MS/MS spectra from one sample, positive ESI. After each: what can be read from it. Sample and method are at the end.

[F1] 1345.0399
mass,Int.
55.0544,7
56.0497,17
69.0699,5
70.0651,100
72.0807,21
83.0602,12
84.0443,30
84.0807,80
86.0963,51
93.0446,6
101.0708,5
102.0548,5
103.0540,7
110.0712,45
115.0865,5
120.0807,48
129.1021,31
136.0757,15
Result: Low-mass fragments fit 136.0757 C8H10NO+, 129.1021 C6H13N2O+, 120.0807 C8H10N+, 115.0865 C5H11N2O+, 110.0712 C5H8N3+, 103.0540 C8H7+, 102.0548 C4H8NO2+, 101.0708 C4H9N2O+, 93.0446 C5H5N2+, 86.0963 C5H12N+, 84.0807 C5H10N+, 84.0443 C4H6NO+, 83.0602 C4H7N2+, 72.0807 C4H10N+, 70.0651 C4H8N+, 69.0699 C5H9+, 56.0497 C3H6N+, 55.0544 C4H7+. No confident formula. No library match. RT = 283 s

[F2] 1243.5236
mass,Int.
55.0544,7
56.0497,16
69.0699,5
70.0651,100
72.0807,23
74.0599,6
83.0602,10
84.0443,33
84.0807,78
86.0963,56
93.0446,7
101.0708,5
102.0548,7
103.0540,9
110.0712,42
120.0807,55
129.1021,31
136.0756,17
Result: Low-mass fragments fit 136.0756 C8H10NO+, 129.1021 C6H13N2O+, 120.0807 C8H10N+, 110.0712 C5H8N3+, 103.0540 C8H7+, 102.0548 C4H8NO2+, 101.0708 C4H9N2O+, 93.0446 C5H5N2+, 86.0963 C5H12N+, 84.0807 C5H10N+, 84.0443 C4H6NO+, 83.0602 C4H7N2+, 74.0599 C3H8NO+, 72.0807 C4H10N+, 70.0651 C4H8N+, 69.0699 C5H9+, 56.0497 C3H6N+, 55.0544 C4H7+. No confident formula. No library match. RT = 283 s

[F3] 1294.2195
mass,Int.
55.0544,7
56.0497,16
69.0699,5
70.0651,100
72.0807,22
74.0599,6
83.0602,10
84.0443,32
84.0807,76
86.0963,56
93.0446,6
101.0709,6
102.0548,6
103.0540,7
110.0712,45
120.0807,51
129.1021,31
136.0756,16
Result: Low-mass fragments fit 136.0756 C8H10NO+, 129.1021 C6H13N2O+, 120.0807 C8H10N+, 110.0712 C5H8N3+, 103.0540 C8H7+, 102.0548 C4H8NO2+, 101.0709 C4H9N2O+, 93.0446 C5H5N2+, 86.0963 C5H12N+, 84.0807 C5H10N+, 84.0443 C4H6NO+, 83.0602 C4H7N2+, 74.0599 C3H8NO+, 72.0807 C4H10N+, 70.0651 C4H8N+, 69.0699 C5H9+, 56.0497 C3H6N+, 55.0544 C4H7+. No confident formula. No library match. RT = 285 s

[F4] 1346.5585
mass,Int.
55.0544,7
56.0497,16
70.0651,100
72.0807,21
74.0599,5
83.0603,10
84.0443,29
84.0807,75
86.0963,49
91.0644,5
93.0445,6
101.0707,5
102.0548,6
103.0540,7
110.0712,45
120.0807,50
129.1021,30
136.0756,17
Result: Low-mass fragments fit 136.0756 C8H10NO+, 129.1021 C6H13N2O+, 120.0807 C8H10N+, 110.0712 C5H8N3+, 103.0540 C8H7+, 102.0548 C4H8NO2+, 93.0445 C5H5N2+, 86.0963 C5H12N+, 84.0807 C5H10N+, 84.0443 C4H6NO+, 83.0603 C4H7N2+, 74.0599 C3H8NO+, 72.0807 C4H10N+, 70.0651 C4H8N+, 56.0497 C3H6N+, 55.0544 C4H7+. No confident formula. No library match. RT = 284 s

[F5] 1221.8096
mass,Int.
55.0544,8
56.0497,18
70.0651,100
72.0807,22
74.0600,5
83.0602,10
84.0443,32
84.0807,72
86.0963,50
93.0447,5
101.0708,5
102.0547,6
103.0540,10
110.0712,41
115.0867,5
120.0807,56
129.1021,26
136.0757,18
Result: Low-mass fragments fit 136.0757 C8H10NO+, 129.1021 C6H13N2O+, 120.0807 C8H10N+, 115.0867 C5H11N2O+, 110.0712 C5H8N3+, 103.0540 C8H7+, 102.0547 C4H8NO2+, 101.0708 C4H9N2O+, 93.0447 C5H5N2+, 86.0963 C5H12N+, 84.0807 C5H10N+, 84.0443 C4H6NO+, 83.0602 C4H7N2+, 74.0600 C3H8NO+, 72.0807 C4H10N+, 70.0651 C4H8N+, 56.0497 C3H6N+, 55.0544 C4H7+. No confident formula. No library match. RT = 286 s

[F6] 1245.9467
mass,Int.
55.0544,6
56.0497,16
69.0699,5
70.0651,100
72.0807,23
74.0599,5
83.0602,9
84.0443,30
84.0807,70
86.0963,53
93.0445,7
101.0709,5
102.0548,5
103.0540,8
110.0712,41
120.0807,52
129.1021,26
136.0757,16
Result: Low-mass fragments fit 136.0757 C8H10NO+, 129.1021 C6H13N2O+, 120.0807 C8H10N+, 110.0712 C5H8N3+, 103.0540 C8H7+, 102.0548 C4H8NO2+, 101.0709 C4H9N2O+, 93.0445 C5H5N2+, 86.0963 C5H12N+, 84.0807 C5H10N+, 84.0443 C4H6NO+, 83.0602 C4H7N2+, 72.0807 C4H10N+, 70.0651 C4H8N+, 56.0497 C3H6N+, 55.0544 C4H7+. No confident formula. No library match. RT = 285 s

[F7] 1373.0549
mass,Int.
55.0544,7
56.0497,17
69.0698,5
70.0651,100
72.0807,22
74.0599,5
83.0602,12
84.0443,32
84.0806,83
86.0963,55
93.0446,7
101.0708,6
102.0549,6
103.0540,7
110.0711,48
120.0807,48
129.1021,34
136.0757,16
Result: Low-mass fragments fit 136.0757 C8H10NO+, 129.1021 C6H13N2O+, 120.0807 C8H10N+, 110.0711 C5H8N3+, 103.0540 C8H7+, 102.0549 C4H8NO2+, 101.0708 C4H9N2O+, 93.0446 C5H5N2+, 86.0963 C5H12N+, 84.0806 C5H10N+, 84.0443 C4H6NO+, 83.0602 C4H7N2+, 74.0599 C3H8NO+, 72.0807 C4H10N+, 70.0651 C4H8N+, 56.0497 C3H6N+, 55.0544 C4H7+. No confident formula. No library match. RT = 286 s

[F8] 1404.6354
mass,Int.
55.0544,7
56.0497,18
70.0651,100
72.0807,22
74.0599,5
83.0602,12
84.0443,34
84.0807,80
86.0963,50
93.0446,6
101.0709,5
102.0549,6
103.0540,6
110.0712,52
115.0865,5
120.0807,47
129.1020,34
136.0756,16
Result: Low-mass fragments fit 136.0756 C8H10NO+, 129.1020 C6H13N2O+, 120.0807 C8H10N+, 115.0865 C5H11N2O+, 110.0712 C5H8N3+, 103.0540 C8H7+, 102.0549 C4H8NO2+, 101.0709 C4H9N2O+, 93.0446 C5H5N2+, 86.0963 C5H12N+, 84.0807 C5H10N+, 84.0443 C4H6NO+, 83.0602 C4H7N2+, 74.0599 C3H8NO+, 72.0807 C4H10N+, 70.0651 C4H8N+, 56.0497 C3H6N+, 55.0544 C4H7+. No confident formula. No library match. RT = 286 s

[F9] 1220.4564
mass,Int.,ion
55.0544,8,C4H7+
56.0497,17,C3H6N+
70.0651,100,C4H8N+
72.0807,22,C4H10N+
74.0600,5,C3H8NO+
83.0602,11,C4H7N2+
84.0443,33,C4H6NO+
84.0807,75,C5H10N+
86.0963,56,C5H12N+
91.0656,5,
93.0446,5,C5H5N2+
101.0708,6,C4H9N2O+
102.0548,6,C4H8NO2+
103.0540,9,C8H7+
110.0712,41,C5H8N3+
120.0807,58,C8H10N+
129.1021,28,C6H13N2O+
136.0756,16,C8H10NO+
Result: Best ion formula, uncertain: C53H70N15O15S2+. This ion alone may not settle the call. Estimated probability 0.61. RT = 286 s

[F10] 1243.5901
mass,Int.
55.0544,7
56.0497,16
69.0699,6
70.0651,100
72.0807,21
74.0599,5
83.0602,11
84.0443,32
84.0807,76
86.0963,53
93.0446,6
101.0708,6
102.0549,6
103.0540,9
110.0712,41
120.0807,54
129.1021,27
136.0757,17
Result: Low-mass fragments fit 136.0757 C8H10NO+, 129.1021 C6H13N2O+, 120.0807 C8H10N+, 110.0712 C5H8N3+, 103.0540 C8H7+, 102.0549 C4H8NO2+, 101.0708 C4H9N2O+, 93.0446 C5H5N2+, 86.0963 C5H12N+, 84.0807 C5H10N+, 84.0443 C4H6NO+, 83.0602 C4H7N2+, 74.0599 C3H8NO+, 72.0807 C4H10N+, 70.0651 C4H8N+, 69.0699 C5H9+, 56.0497 C3H6N+, 55.0544 C4H7+. No confident formula. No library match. RT = 285 s

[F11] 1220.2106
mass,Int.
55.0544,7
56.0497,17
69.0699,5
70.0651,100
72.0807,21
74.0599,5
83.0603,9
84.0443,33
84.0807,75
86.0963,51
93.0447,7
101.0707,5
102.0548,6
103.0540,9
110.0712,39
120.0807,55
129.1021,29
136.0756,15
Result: Low-mass fragments fit 136.0756 C8H10NO+, 129.1021 C6H13N2O+, 120.0807 C8H10N+, 110.0712 C5H8N3+, 103.0540 C8H7+, 102.0548 C4H8NO2+, 93.0447 C5H5N2+, 86.0963 C5H12N+, 84.0807 C5H10N+, 84.0443 C4H6NO+, 83.0603 C4H7N2+, 74.0599 C3H8NO+, 72.0807 C4H10N+, 70.0651 C4H8N+, 69.0699 C5H9+, 56.0497 C3H6N+, 55.0544 C4H7+. No confident formula. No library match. RT = 284 s

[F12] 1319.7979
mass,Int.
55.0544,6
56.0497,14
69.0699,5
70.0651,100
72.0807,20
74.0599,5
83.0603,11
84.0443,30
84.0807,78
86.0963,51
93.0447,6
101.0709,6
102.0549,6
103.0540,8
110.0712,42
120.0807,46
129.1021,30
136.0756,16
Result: Low-mass fragments fit 136.0756 C8H10NO+, 129.1021 C6H13N2O+, 120.0807 C8H10N+, 110.0712 C5H8N3+, 103.0540 C8H7+, 102.0549 C4H8NO2+, 101.0709 C4H9N2O+, 93.0447 C5H5N2+, 86.0963 C5H12N+, 84.0807 C5H10N+, 84.0443 C4H6NO+, 83.0603 C4H7N2+, 74.0599 C3H8NO+, 72.0807 C4H10N+, 70.0651 C4H8N+, 56.0497 C3H6N+, 55.0544 C4H7+. No confident formula. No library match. RT = 283 s

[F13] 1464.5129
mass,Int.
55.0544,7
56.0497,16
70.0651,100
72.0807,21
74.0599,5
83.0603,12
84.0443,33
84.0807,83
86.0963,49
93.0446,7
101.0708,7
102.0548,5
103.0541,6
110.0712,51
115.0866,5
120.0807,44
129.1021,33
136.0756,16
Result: Low-mass fragments fit 136.0756 C8H10NO+, 129.1021 C6H13N2O+, 120.0807 C8H10N+, 115.0866 C5H11N2O+, 110.0712 C5H8N3+, 103.0541 C8H7+, 102.0548 C4H8NO2+, 101.0708 C4H9N2O+, 93.0446 C5H5N2+, 86.0963 C5H12N+, 84.0807 C5H10N+, 84.0443 C4H6NO+, 83.0603 C4H7N2+, 74.0599 C3H8NO+, 72.0807 C4H10N+, 70.0651 C4H8N+, 56.0497 C3H6N+, 55.0544 C4H7+. No confident formula. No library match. RT = 285 s

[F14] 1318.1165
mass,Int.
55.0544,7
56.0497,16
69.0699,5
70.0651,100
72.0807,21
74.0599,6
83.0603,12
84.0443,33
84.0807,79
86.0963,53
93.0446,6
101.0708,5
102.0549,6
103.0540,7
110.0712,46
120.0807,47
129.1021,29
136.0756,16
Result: Low-mass fragments fit 136.0756 C8H10NO+, 129.1021 C6H13N2O+, 120.0807 C8H10N+, 110.0712 C5H8N3+, 103.0540 C8H7+, 102.0549 C4H8NO2+, 101.0708 C4H9N2O+, 93.0446 C5H5N2+, 86.0963 C5H12N+, 84.0807 C5H10N+, 84.0443 C4H6NO+, 83.0603 C4H7N2+, 74.0599 C3H8NO+, 72.0807 C4H10N+, 70.0651 C4H8N+, 56.0497 C3H6N+, 55.0544 C4H7+. No confident formula. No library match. RT = 284 s

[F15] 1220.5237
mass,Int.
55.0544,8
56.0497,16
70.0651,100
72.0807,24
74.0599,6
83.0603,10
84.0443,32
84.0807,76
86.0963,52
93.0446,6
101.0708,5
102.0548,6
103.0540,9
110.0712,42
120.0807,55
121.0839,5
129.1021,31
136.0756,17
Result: Low-mass fragments fit 136.0756 C8H10NO+, 129.1021 C6H13N2O+, 120.0807 C8H10N+, 110.0712 C5H8N3+, 103.0540 C8H7+, 102.0548 C4H8NO2+, 101.0708 C4H9N2O+, 93.0446 C5H5N2+, 86.0963 C5H12N+, 84.0807 C5H10N+, 84.0443 C4H6NO+, 83.0603 C4H7N2+, 74.0599 C3H8NO+, 72.0807 C4H10N+, 70.0651 C4H8N+, 56.0497 C3H6N+, 55.0544 C4H7+. No confident formula. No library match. RT = 285 s

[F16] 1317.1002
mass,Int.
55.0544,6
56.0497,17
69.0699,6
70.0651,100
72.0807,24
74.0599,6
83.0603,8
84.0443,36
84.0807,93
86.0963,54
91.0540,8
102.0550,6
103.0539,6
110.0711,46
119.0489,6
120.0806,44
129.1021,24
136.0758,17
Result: Low-mass fragments fit 136.0758 C8H10NO+, 129.1021 C6H13N2O+, 120.0806 C8H10N+, 110.0711 C5H8N3+, 103.0539 C8H7+, 102.0550 C4H8NO2+, 91.0540 C7H7+, 86.0963 C5H12N+, 84.0807 C5H10N+, 84.0443 C4H6NO+, 83.0603 C4H7N2+, 74.0599 C3H8NO+, 72.0807 C4H10N+, 70.0651 C4H8N+, 69.0699 C5H9+, 56.0497 C3H6N+, 55.0544 C4H7+. No confident formula. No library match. RT = 284 s

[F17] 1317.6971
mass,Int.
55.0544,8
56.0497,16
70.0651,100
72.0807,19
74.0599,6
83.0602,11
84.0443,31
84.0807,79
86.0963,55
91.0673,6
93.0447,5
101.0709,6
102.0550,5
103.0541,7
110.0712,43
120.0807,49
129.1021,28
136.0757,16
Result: Low-mass fragments fit 136.0757 C8H10NO+, 129.1021 C6H13N2O+, 120.0807 C8H10N+, 110.0712 C5H8N3+, 103.0541 C8H7+, 102.0550 C4H8NO2+, 101.0709 C4H9N2O+, 93.0447 C5H5N2+, 86.0963 C5H12N+, 84.0807 C5H10N+, 84.0443 C4H6NO+, 83.0602 C4H7N2+, 74.0599 C3H8NO+, 72.0807 C4H10N+, 70.0651 C4H8N+, 56.0497 C3H6N+, 55.0544 C4H7+. No confident formula. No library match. RT = 286 s

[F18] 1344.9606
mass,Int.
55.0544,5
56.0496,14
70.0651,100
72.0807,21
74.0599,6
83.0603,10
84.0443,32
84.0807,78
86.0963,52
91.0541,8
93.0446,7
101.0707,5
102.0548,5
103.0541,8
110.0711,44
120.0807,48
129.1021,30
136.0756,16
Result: Low-mass fragments fit 136.0756 C8H10NO+, 129.1021 C6H13N2O+, 120.0807 C8H10N+, 110.0711 C5H8N3+, 103.0541 C8H7+, 102.0548 C4H8NO2+, 101.0707 C4H9N2O+, 93.0446 C5H5N2+, 91.0541 C7H7+, 86.0963 C5H12N+, 84.0807 C5H10N+, 84.0443 C4H6NO+, 83.0603 C4H7N2+, 74.0599 C3H8NO+, 72.0807 C4H10N+, 70.0651 C4H8N+, 56.0496 C3H6N+, 55.0544 C4H7+. No confident formula. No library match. RT = 284 s

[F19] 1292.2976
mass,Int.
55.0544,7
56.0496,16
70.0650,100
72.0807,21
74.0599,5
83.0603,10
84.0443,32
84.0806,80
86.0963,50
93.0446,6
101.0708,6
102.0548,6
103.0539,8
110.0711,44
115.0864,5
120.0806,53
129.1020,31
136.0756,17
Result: Low-mass fragments fit 136.0756 C8H10NO+, 129.1020 C6H13N2O+, 120.0806 C8H10N+, 110.0711 C5H8N3+, 103.0539 C8H7+, 102.0548 C4H8NO2+, 101.0708 C4H9N2O+, 93.0446 C5H5N2+, 86.0963 C5H12N+, 84.0806 C5H10N+, 84.0443 C4H6NO+, 83.0603 C4H7N2+, 74.0599 C3H8NO+, 72.0807 C4H10N+, 70.0650 C4H8N+, 56.0496 C3H6N+, 55.0544 C4H7+. No confident formula. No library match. RT = 283 s

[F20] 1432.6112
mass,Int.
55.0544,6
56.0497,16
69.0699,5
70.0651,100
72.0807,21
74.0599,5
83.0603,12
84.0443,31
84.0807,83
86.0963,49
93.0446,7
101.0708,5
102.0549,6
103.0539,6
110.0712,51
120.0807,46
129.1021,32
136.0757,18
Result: Low-mass fragments fit 136.0757 C8H10NO+, 129.1021 C6H13N2O+, 120.0807 C8H10N+, 110.0712 C5H8N3+, 103.0539 C8H7+, 102.0549 C4H8NO2+, 101.0708 C4H9N2O+, 93.0446 C5H5N2+, 86.0963 C5H12N+, 84.0807 C5H10N+, 84.0443 C4H6NO+, 83.0603 C4H7N2+, 72.0807 C4H10N+, 70.0651 C4H8N+, 56.0497 C3H6N+, 55.0544 C4H7+. No confident formula. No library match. RT = 286 s

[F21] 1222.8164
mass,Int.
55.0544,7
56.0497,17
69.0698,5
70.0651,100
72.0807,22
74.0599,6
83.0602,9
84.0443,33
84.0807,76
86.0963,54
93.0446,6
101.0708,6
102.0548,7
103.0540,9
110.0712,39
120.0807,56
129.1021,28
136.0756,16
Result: Low-mass fragments fit 136.0756 C8H10NO+, 129.1021 C6H13N2O+, 120.0807 C8H10N+, 110.0712 C5H8N3+, 103.0540 C8H7+, 102.0548 C4H8NO2+, 101.0708 C4H9N2O+, 93.0446 C5H5N2+, 86.0963 C5H12N+, 84.0807 C5H10N+, 84.0443 C4H6NO+, 83.0602 C4H7N2+, 74.0599 C3H8NO+, 72.0807 C4H10N+, 70.0651 C4H8N+, 69.0698 C5H9+, 56.0497 C3H6N+, 55.0544 C4H7+. No confident formula. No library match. RT = 286 s

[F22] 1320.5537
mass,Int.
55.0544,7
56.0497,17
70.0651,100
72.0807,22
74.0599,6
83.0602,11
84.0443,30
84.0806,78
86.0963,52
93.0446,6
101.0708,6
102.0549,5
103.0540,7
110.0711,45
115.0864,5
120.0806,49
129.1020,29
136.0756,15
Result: Low-mass fragments fit 136.0756 C8H10NO+, 129.1020 C6H13N2O+, 120.0806 C8H10N+, 110.0711 C5H8N3+, 103.0540 C8H7+, 102.0549 C4H8NO2+, 101.0708 C4H9N2O+, 93.0446 C5H5N2+, 86.0963 C5H12N+, 84.0806 C5H10N+, 84.0443 C4H6NO+, 83.0602 C4H7N2+, 74.0599 C3H8NO+, 72.0807 C4H10N+, 70.0651 C4H8N+, 56.0497 C3H6N+, 55.0544 C4H7+. No confident formula. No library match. RT = 282 s

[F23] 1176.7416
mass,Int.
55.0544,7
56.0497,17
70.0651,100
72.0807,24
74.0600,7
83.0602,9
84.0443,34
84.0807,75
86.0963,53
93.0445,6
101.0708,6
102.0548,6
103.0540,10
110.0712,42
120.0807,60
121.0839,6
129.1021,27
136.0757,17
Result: Low-mass fragments fit 136.0757 C8H10NO+, 129.1021 C6H13N2O+, 120.0807 C8H10N+, 110.0712 C5H8N3+, 103.0540 C8H7+, 102.0548 C4H8NO2+, 101.0708 C4H9N2O+, 93.0445 C5H5N2+, 86.0963 C5H12N+, 84.0807 C5H10N+, 84.0443 C4H6NO+, 83.0602 C4H7N2+, 74.0600 C3H8NO+, 72.0807 C4H10N+, 70.0651 C4H8N+, 56.0497 C3H6N+, 55.0544 C4H7+. No confident formula. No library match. RT = 287 s

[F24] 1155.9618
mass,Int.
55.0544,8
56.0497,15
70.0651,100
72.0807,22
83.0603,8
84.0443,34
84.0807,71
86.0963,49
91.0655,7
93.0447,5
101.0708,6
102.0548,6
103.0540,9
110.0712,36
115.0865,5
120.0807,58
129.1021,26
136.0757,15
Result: Low-mass fragments fit 136.0757 C8H10NO+, 129.1021 C6H13N2O+, 120.0807 C8H10N+, 115.0865 C5H11N2O+, 110.0712 C5H8N3+, 103.0540 C8H7+, 102.0548 C4H8NO2+, 101.0708 C4H9N2O+, 86.0963 C5H12N+, 84.0807 C5H10N+, 84.0443 C4H6NO+, 83.0603 C4H7N2+, 72.0807 C4H10N+, 70.0651 C4H8N+, 56.0497 C3H6N+, 55.0544 C4H7+. No confident formula. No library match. RT = 286 s

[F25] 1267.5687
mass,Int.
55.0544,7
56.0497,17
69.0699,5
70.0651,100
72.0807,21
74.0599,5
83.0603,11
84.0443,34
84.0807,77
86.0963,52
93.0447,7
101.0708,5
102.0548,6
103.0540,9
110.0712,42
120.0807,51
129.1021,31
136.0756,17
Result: Low-mass fragments fit 136.0756 C8H10NO+, 129.1021 C6H13N2O+, 120.0807 C8H10N+, 110.0712 C5H8N3+, 103.0540 C8H7+, 102.0548 C4H8NO2+, 101.0708 C4H9N2O+, 93.0447 C5H5N2+, 86.0963 C5H12N+, 84.0807 C5H10N+, 84.0443 C4H6NO+, 83.0603 C4H7N2+, 74.0599 C3H8NO+, 72.0807 C4H10N+, 70.0651 C4H8N+, 69.0699 C5H9+, 56.0497 C3H6N+, 55.0544 C4H7+. No confident formula. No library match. RT = 285 s

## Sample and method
Source: Mus musculus
MS platform: Q Exactive
Study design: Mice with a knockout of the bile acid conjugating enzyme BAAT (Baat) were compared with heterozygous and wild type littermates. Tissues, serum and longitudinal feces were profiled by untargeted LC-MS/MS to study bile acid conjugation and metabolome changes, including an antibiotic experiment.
Material: blood serum
Extract: 70% methanol
Genotype: Baat knockout
Data set: BAAT knockout mouse metabolome
